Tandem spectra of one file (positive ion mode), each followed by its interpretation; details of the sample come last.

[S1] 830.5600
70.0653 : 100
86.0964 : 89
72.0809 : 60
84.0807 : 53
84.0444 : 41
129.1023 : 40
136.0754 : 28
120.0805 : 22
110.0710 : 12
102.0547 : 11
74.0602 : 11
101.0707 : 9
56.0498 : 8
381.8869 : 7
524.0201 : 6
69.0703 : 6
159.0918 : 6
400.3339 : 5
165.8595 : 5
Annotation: Small ions: 159.0918 C10H11N2+, 136.0754 C8H10NO+, 129.1023 C6H13N2O+, 120.0805 C8H10N+, 110.0710 C5H8N3+, 102.0547 C4H8NO2+, 101.0707 C4H9N2O+, 86.0964 C5H12N+, 84.0807 C5H10N+, 84.0444 C4H6NO+, 74.0602 C3H8NO+, 72.0809 C4H10N+, 70.0653 C4H8N+, 69.0703 C5H9+, 56.0498 C3H6N+. Possible markers: 136.0754 (tyrosine immonium), 120.0805 (phenylalanine immonium), 86.0964 (leucine or isoleucine immonium). Observed at 268 s.

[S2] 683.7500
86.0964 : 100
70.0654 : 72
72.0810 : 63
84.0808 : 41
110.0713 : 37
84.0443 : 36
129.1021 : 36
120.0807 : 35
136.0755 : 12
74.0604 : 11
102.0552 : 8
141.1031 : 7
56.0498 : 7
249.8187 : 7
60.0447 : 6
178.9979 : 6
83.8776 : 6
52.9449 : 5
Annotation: Small ions: 136.0755 C8H10NO+, 129.1021 C6H13N2O+, 120.0807 C8H10N+, 110.0713 C5H8N3+, 102.0552 C4H8NO2+, 86.0964 C5H12N+, 84.0808 C5H10N+, 84.0443 C4H6NO+, 74.0604 C3H8NO+, 72.0810 C4H10N+, 70.0654 C4H8N+, 60.0447 C2H6NO+, 56.0498 C3H6N+. Possible markers: 120.0807 (phenylalanine immonium), 110.0713 (histidine immonium), 86.0964 (leucine or isoleucine immonium). Observed at 296 s.

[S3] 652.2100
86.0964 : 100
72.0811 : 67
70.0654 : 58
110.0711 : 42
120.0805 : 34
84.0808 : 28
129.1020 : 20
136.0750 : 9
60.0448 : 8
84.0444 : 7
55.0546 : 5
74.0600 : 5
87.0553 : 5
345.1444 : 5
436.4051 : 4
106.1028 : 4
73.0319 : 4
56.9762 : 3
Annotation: Small ions: 129.1020 C6H13N2O+, 120.0805 C8H10N+, 110.0711 C5H8N3+, 86.0964 C5H12N+, 84.0808 C5H10N+, 84.0444 C4H6NO+, 72.0811 C4H10N+, 70.0654 C4H8N+, 60.0448 C2H6NO+, 55.0546 C4H7+. Possible markers: 120.0805 (phenylalanine immonium), 110.0711 (histidine immonium), 86.0964 (leucine or isoleucine immonium). Observed at 316 s.

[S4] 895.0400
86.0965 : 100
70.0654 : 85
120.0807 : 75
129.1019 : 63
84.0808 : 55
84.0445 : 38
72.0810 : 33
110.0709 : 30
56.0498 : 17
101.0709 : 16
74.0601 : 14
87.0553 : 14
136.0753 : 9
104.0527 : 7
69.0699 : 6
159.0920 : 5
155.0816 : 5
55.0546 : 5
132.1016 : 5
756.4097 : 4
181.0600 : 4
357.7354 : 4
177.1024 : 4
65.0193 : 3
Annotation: Small ions: 159.0920 C10H11N2+, 136.0753 C8H10NO+, 129.1019 C6H13N2O+, 120.0807 C8H10N+, 110.0709 C5H8N3+, 101.0709 C4H9N2O+, 87.0553 C3H7N2O+, 86.0965 C5H12N+, 84.0808 C5H10N+, 84.0445 C4H6NO+, 74.0601 C3H8NO+, 72.0810 C4H10N+, 70.0654 C4H8N+, 69.0699 C5H9+, 56.0498 C3H6N+. Possible markers: 120.0807 (phenylalanine immonium), 110.0709 (histidine immonium), 86.0965 (leucine or isoleucine immonium). Observed at 272 s.

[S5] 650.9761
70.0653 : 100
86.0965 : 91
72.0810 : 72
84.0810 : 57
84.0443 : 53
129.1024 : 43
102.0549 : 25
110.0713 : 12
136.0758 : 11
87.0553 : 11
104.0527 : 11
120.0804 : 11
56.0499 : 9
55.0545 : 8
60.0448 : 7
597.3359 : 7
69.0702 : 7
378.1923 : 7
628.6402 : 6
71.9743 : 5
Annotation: Small ions: 136.0758 C8H10NO+, 129.1024 C6H13N2O+, 120.0804 C8H10N+, 110.0713 C5H8N3+, 102.0549 C4H8NO2+, 87.0553 C3H7N2O+, 86.0965 C5H12N+, 84.0810 C5H10N+, 84.0443 C4H6NO+, 72.0810 C4H10N+, 70.0653 C4H8N+, 69.0702 C5H9+, 60.0448 C2H6NO+, 56.0499 C3H6N+, 55.0545 C4H7+. Possible markers: 86.0965 (leucine or isoleucine immonium), 84.0810 (lysine or pipecolate immonium), 84.0443 (glutamate or glutamine fragment). Observed at 269 s.

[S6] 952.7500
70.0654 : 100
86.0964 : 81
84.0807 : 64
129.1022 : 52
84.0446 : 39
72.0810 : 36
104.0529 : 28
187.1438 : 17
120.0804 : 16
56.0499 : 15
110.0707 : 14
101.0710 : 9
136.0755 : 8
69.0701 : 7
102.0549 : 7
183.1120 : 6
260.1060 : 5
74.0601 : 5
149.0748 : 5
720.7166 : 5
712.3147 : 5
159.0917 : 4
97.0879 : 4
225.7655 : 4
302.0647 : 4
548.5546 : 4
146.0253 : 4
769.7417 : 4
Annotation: Small ions: 136.0755 C8H10NO+, 129.1022 C6H13N2O+, 120.0804 C8H10N+, 110.0707 C5H8N3+, 102.0549 C4H8NO2+, 101.0710 C4H9N2O+, 86.0964 C5H12N+, 84.0807 C5H10N+, 84.0446 C4H6NO+, 74.0601 C3H8NO+, 72.0810 C4H10N+, 70.0654 C4H8N+, 69.0701 C5H9+, 56.0499 C3H6N+. Possible markers: 120.0804 (phenylalanine immonium), 86.0964 (leucine or isoleucine immonium), 84.0807 (lysine or pipecolate immonium). Observed at 263 s.

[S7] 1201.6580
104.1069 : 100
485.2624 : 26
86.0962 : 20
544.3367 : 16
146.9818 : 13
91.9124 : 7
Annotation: Small ions: 104.1069 C5H14NO+, 86.0962 C5H12N+. Possible markers: 104.1069 (choline), 86.0962 (leucine or isoleucine immonium). Observed at 384 s.

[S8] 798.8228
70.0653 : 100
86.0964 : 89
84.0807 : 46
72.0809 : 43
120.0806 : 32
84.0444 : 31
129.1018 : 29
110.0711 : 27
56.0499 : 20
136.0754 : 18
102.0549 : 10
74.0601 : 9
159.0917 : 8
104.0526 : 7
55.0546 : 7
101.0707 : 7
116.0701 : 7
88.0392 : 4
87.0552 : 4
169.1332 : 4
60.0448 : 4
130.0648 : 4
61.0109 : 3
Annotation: Small ions: 159.0917 C10H11N2+, 136.0754 C8H10NO+, 129.1018 C6H13N2O+, 120.0806 C8H10N+, 116.0701 C5H10NO2+, 110.0711 C5H8N3+, 102.0549 C4H8NO2+, 101.0707 C4H9N2O+, 86.0964 C5H12N+, 84.0807 C5H10N+, 84.0444 C4H6NO+, 74.0601 C3H8NO+, 72.0809 C4H10N+, 70.0653 C4H8N+, 56.0499 C3H6N+, 55.0546 C4H7+. Possible markers: 136.0754 (tyrosine immonium), 120.0806 (phenylalanine immonium), 110.0711 (histidine immonium). Observed at 286 s.

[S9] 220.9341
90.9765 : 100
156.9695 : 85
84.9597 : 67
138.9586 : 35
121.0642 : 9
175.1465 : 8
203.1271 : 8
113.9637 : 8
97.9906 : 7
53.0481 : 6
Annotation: Reads as inorganic or metal-containing ion. Observed at 398 s.

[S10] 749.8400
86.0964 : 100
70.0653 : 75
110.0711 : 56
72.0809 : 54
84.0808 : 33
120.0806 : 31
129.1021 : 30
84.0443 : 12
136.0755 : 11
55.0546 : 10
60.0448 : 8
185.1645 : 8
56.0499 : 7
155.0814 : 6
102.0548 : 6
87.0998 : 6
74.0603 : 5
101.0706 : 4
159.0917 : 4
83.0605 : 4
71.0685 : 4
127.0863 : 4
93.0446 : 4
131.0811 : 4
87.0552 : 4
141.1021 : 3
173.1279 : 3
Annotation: Small ions: 155.0814 C7H11N2O2+, 136.0755 C8H10NO+, 129.1021 C6H13N2O+, 120.0806 C8H10N+, 110.0711 C5H8N3+, 102.0548 C4H8NO2+, 86.0964 C5H12N+, 84.0808 C5H10N+, 84.0443 C4H6NO+, 74.0603 C3H8NO+, 72.0809 C4H10N+, 70.0653 C4H8N+, 60.0448 C2H6NO+, 56.0499 C3H6N+, 55.0546 C4H7+. Possible markers: 120.0806 (phenylalanine immonium), 110.0711 (histidine immonium), 86.0964 (leucine or isoleucine immonium). Observed at 285 s.

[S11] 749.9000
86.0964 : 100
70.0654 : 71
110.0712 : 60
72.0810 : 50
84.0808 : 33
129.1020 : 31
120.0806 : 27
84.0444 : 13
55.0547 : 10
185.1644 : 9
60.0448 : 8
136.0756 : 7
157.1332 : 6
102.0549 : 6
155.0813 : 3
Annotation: Small ions: 157.1332 C8H17N2O+, 136.0756 C8H10NO+, 129.1020 C6H13N2O+, 120.0806 C8H10N+, 110.0712 C5H8N3+, 102.0549 C4H8NO2+, 86.0964 C5H12N+, 84.0808 C5H10N+, 84.0444 C4H6NO+, 72.0810 C4H10N+, 70.0654 C4H8N+, 60.0448 C2H6NO+, 55.0547 C4H7+. Possible markers: 120.0806 (phenylalanine immonium), 110.0712 (histidine immonium), 86.0964 (leucine or isoleucine immonium). Observed at 261 s.

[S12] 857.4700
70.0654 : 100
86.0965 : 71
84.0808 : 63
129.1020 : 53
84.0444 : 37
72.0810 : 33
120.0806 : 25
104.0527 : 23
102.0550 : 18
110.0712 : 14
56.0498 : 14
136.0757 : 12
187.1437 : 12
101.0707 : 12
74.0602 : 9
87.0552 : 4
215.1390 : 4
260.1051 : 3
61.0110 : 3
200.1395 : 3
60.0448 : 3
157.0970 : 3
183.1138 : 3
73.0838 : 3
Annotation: Small ions: 136.0757 C8H10NO+, 129.1020 C6H13N2O+, 120.0806 C8H10N+, 110.0712 C5H8N3+, 102.0550 C4H8NO2+, 101.0707 C4H9N2O+, 86.0965 C5H12N+, 84.0808 C5H10N+, 84.0444 C4H6NO+, 74.0602 C3H8NO+, 72.0810 C4H10N+, 70.0654 C4H8N+, 56.0498 C3H6N+. Possible markers: 120.0806 (phenylalanine immonium), 86.0965 (leucine or isoleucine immonium), 84.0808 (lysine or pipecolate immonium). Observed at 257 s.

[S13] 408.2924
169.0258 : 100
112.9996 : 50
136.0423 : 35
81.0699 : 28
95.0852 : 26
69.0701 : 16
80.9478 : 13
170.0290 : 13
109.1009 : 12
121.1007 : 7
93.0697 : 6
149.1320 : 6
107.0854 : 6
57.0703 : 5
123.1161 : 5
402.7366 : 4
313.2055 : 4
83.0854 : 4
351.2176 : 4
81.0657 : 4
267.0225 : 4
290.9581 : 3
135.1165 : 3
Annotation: The ion is C24H42NO2S+. A better scan would help confirm this. Much of the strong signal is not assigned to this ion. Observed at 414 s.

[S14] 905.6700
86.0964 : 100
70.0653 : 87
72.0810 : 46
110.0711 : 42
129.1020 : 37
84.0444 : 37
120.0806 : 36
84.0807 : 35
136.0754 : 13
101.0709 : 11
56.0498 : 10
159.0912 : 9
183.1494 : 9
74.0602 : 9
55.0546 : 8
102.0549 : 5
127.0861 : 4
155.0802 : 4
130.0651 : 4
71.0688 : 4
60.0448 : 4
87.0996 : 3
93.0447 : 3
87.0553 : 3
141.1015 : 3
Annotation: Small ions: 159.0912 C10H11N2+, 136.0754 C8H10NO+, 129.1020 C6H13N2O+, 120.0806 C8H10N+, 110.0711 C5H8N3+, 102.0549 C4H8NO2+, 101.0709 C4H9N2O+, 86.0964 C5H12N+, 84.0807 C5H10N+, 84.0444 C4H6NO+, 74.0602 C3H8NO+, 72.0810 C4H10N+, 70.0653 C4H8N+, 56.0498 C3H6N+, 55.0546 C4H7+. Possible markers: 120.0806 (phenylalanine immonium), 110.0711 (histidine immonium), 86.0964 (leucine or isoleucine immonium). Observed at 290 s.

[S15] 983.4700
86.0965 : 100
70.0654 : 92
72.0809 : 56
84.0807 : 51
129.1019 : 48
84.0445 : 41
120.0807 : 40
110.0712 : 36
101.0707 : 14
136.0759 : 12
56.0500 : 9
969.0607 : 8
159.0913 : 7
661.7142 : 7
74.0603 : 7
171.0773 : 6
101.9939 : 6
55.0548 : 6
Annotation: Small ions: 159.0913 C10H11N2+, 136.0759 C8H10NO+, 129.1019 C6H13N2O+, 120.0807 C8H10N+, 110.0712 C5H8N3+, 101.0707 C4H9N2O+, 86.0965 C5H12N+, 84.0807 C5H10N+, 84.0445 C4H6NO+, 74.0603 C3H8NO+, 72.0809 C4H10N+, 70.0654 C4H8N+, 56.0500 C3H6N+. Possible markers: 120.0807 (phenylalanine immonium), 110.0712 (histidine immonium), 86.0965 (leucine or isoleucine immonium). Observed at 283 s.

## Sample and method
Organism or sample type: Mus musculus
Acquired on: Q Exactive
Preparation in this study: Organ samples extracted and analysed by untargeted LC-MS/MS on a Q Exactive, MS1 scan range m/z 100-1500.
Sex: female
Material: brain
Data set: ABX 3D Mouse Plates 22-28
Repository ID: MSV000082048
